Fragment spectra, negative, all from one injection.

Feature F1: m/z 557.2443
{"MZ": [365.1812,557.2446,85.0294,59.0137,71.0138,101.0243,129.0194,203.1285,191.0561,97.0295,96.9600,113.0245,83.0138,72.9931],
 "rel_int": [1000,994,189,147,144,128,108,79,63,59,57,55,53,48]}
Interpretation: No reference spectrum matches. Ranked ion formulas (unconfirmed): C28H37N4O6S-, score 0.19. Small ions: 129.0194 C5H5O4-, 113.0245 C5H5O3-, 101.0243 C4H5O3-, 97.0295 C5H5O2-, 85.0294 C4H5O2-, 83.0138 C4H3O2-, 71.0138 C3H3O2-, 59.0137 C2H3O2-. CE 27.5.

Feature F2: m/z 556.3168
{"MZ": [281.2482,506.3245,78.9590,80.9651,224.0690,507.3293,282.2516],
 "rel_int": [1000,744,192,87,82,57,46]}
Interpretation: Composition C26H52ClNO7P-; not identified further. CE 27.5.

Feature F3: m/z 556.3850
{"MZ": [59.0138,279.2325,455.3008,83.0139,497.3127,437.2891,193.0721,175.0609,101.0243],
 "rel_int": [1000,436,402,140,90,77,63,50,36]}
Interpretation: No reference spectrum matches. No formula scored well. Small ions: 83.0139 C4H3O2-, 59.0138 C2H3O2-. CE 27.5.

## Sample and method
Study organism: Bassia scoparia
Acquired on: Q Exactive
Data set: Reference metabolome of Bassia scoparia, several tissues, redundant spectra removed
